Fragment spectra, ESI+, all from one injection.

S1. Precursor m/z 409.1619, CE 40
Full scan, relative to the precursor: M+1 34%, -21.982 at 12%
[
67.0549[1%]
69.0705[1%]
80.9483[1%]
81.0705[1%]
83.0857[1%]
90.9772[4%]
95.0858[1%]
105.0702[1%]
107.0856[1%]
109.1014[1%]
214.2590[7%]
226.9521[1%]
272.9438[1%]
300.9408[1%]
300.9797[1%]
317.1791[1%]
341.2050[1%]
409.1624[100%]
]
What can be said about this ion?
Best ion formula, uncertain: C22H26NaO6+. A better scan would help confirm this. Retention 8.5 min.

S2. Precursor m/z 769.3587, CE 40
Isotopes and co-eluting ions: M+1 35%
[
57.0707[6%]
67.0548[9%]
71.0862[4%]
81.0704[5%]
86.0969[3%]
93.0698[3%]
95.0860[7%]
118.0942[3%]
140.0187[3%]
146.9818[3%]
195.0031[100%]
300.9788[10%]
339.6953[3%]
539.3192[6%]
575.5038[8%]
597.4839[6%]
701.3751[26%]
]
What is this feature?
Low-mass fragments fit 95.0860 C7H11+, 67.0548 C5H7+, 57.0707 C4H9+. No formula scored well. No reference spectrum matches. Retention 8.5 min.

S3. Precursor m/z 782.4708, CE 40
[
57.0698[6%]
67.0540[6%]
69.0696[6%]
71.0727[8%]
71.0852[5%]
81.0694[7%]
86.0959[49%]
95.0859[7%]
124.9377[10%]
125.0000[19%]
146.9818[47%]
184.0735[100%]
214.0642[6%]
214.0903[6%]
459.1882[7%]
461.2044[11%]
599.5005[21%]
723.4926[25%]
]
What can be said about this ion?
Low-mass fragments fit 95.0859 C7H11+, 69.0696 C5H9+, 67.0540 C5H7+, 57.0698 C4H9+. No formula scored well. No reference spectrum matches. The spectrum may be mixed. Retention 8.5 min.

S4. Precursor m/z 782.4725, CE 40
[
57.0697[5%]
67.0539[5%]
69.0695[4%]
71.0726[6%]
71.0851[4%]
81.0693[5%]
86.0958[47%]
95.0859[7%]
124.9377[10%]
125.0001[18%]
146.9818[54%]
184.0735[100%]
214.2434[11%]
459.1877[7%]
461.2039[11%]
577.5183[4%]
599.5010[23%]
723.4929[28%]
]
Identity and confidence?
Low-mass fragments fit 95.0859 C7H11+, 67.0539 C5H7+, 57.0697 C4H9+. No formula scored well. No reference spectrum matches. The spectrum may be mixed. Retention 8.5 min.

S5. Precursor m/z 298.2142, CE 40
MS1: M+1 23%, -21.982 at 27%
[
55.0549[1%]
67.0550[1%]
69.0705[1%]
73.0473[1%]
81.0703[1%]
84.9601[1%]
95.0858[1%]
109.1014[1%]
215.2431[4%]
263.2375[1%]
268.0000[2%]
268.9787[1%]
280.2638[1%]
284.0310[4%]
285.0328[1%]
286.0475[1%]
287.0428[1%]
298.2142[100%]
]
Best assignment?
Composition C18H29NNaO+; not identified further. Another ion of the same compound would help confirm this. Retention 8.5 min.

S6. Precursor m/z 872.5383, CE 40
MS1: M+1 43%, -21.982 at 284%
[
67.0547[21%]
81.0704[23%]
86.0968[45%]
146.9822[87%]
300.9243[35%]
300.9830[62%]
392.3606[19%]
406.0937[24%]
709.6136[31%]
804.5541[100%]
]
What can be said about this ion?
Low-mass fragments fit 86.0968 C5H12N+, 81.0704 C6H9+, 67.0547 C5H7+. Possible markers: 86.0968 (leucine or isoleucine immonium). No formula scored well. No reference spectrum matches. Retention 8.6 min.

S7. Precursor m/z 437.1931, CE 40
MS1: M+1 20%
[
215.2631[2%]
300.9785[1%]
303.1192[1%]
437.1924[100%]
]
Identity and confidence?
Best ion formula, uncertain: C24H30NaO6+. Retention 8.5 min.

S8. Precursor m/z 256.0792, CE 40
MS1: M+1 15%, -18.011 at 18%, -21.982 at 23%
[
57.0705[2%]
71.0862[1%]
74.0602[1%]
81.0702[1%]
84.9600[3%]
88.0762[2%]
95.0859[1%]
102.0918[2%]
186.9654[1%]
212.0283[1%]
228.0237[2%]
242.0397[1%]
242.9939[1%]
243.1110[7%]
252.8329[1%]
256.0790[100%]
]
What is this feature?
Low-mass fragments fit 102.0918 C5H12NO+, 88.0762 C4H10NO+, 74.0602 C3H8NO+, 71.0862 C5H11+, 57.0705 C4H9+. No formula scored well. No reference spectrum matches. Retention 8.6 min.

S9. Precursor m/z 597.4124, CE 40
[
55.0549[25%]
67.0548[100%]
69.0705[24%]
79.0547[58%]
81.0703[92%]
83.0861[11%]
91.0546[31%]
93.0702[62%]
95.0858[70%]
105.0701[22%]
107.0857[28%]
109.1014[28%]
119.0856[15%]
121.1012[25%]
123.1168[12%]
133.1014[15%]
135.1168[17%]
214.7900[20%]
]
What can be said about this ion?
[M+Na]+ of C35H58O6; a weak lead is Stigmasterol glucoside, CCC(C=CC(C)C1CCC2C3CC=C4CC(OC5OC(CO)C(O)C(O)C5O)CCC4(C)C3CCC12C)C(C)C or something close to it. A better scan would help confirm this. (p = 0.55) The spectrum may be mixed. Retention 8.6 min.
Annotated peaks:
- 55.0549 = C4H7+
- 67.0548 = C5H7+
- 69.0705 = C5H9+
- 79.0547 = C6H7+
- 81.0703 = C6H9+
- 83.0861 = C6H11+
- 91.0546 = C7H7+
- 93.0702 = C7H9+
- 95.0858 = C7H11+
- 105.0701 = C8H9+
- 107.0857 = C8H11+
- 109.1014 = C8H13+
- 119.0856 = C9H11+
- 121.1012 = C9H13+
- 123.1168 = C9H15+
- 133.1014 = C10H13+
- 135.1168 = C10H15+
Candidates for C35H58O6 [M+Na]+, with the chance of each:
- Stigmasterol glucoside, CCC(C=CC(C)C1CCC2C3CC=C4CC(OC5OC(CO)C(O)C(O)C5O)CCC4(C)C3CCC12C)C(C)C (0.32)
- other (0.68)

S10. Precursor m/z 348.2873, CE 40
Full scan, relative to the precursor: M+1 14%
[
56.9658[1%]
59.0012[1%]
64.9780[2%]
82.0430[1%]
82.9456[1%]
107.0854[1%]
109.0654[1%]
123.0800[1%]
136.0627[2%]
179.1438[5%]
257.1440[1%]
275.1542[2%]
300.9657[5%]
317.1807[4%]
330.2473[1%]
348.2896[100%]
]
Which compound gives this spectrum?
Low-mass fragments fit 109.0654 C7H9O+, 107.0854 C8H11+. No formula scored well. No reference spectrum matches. Retention 8.5 min.

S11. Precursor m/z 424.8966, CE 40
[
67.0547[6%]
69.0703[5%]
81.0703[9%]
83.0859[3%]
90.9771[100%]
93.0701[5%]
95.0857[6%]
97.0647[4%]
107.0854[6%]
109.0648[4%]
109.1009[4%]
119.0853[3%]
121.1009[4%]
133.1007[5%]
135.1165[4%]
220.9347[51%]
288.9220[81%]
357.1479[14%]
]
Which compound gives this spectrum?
Low-mass fragments fit 107.0854 C8H11+, 95.0857 C7H11+, 81.0703 C6H9+, 67.0547 C5H7+. No formula scored well. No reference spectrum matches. The spectrum may be mixed. Retention 8.5 min.

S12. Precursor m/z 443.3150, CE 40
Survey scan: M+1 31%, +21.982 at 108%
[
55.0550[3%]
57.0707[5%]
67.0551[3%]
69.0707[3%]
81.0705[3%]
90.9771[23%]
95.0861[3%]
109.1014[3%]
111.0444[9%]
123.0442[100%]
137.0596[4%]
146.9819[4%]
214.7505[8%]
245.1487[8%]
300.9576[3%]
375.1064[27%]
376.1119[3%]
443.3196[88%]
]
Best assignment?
Ranked ion formulas (unconfirmed): C28H43O4+ 0.60. Assuming C28H43O4+: fragments: 123.0442 C7H7O2+, 111.0444 C6H7O2+, 57.0707 C4H9+. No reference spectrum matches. Retention 8.5 min.

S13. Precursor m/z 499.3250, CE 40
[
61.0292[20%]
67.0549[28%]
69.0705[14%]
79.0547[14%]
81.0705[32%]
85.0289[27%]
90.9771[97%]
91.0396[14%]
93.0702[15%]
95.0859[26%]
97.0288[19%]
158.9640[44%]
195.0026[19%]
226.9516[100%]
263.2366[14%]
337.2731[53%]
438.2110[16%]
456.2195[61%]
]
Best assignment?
Precursor loses C6H10O5 to 337.2731. Low-mass fragments fit 97.0288 C5H5O2+, 95.0859 C7H11+, 93.0702 C7H9+, 91.0396 C3H7O3+, 85.0289 C4H5O2+, 81.0705 C6H9+, 79.0547 C6H7+, 69.0705 C5H9+, 67.0549 C5H7+, 61.0292 C2H5O2+. No formula scored well. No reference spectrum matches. The spectrum may be mixed. Retention 8.5 min.

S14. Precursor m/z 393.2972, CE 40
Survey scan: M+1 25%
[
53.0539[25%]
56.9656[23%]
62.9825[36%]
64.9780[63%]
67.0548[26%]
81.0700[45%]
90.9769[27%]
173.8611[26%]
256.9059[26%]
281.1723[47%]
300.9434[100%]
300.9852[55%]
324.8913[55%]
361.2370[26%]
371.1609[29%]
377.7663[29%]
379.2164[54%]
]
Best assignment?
Low-mass fragments fit 81.0700 C6H9+, 67.0548 C5H7+. No formula scored well. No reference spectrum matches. Retention 8.5 min.

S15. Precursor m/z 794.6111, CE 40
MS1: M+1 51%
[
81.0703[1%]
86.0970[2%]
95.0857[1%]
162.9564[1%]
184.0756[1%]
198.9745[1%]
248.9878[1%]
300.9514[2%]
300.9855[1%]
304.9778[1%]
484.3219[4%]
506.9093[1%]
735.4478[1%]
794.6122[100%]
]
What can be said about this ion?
Low-mass fragments fit 95.0857 C7H11+, 86.0970 C5H12N+, 81.0703 C6H9+. No formula scored well. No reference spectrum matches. Retention 8.5 min.

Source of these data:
Organism or sample type: Triticum aestivum
Acquired on: Thermo Q Exactive HF-X Orbitrap
Strain: Zhoumai 22
Material: grain
Method: positive polarity, C18
Extract: 80% methanol
Run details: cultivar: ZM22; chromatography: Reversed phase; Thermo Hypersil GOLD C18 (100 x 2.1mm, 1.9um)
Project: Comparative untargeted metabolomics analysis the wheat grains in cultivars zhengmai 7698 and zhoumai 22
